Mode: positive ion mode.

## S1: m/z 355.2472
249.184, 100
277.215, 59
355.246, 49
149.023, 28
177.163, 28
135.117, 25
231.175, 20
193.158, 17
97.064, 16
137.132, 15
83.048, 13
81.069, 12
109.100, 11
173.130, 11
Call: Small ions: 149.023 C8H5O3+. Commonly read as 149.023 (phthalate), though other structures fit. Formula candidates: C20H35O5+ (40% of fragment height). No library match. Eluted at 15.1 min.

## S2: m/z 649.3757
577.355, 100 = C27H54NaO11+ loss of C3H4O2
505.334, 63 = C24H50NaO9+ loss of C6H8O4
649.376, 24 = precursor
149.023, 6 = C8H5O3+
189.054, 4
345.189, 3
578.357, 2
403.227, 2
355.081, 2
207.064, 2
447.292, 2
331.207, 2
389.247, 2
323.146, 2
Call: Tentative composition C30H58NaO13+. Eluted at 15.4 min.

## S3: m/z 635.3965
563.376, 100 = C27H56NaO10+ loss of C3H4O2
635.396, 52 = precursor
564.379, 29
565.381, 5
255.083, 3
519.183, 3
421.183, 2
505.333, 2
403.172, 1
385.219, 1
371.240, 1
443.261, 1
403.102, 1
Call: Likely formula C30H60O12 ([M+Na]+, ion C30H60NaO12+). A better scan would help confirm this. Eluted at 15.5 min.

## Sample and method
Source given for the study: environmental samples
Mass spectrometer: Q Exactive
Preparation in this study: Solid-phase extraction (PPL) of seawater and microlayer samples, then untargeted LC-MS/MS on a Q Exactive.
Sample metadata: material: filter; extract: solid-phase extraction (PPL); setting: seaspray mesocosm
Project: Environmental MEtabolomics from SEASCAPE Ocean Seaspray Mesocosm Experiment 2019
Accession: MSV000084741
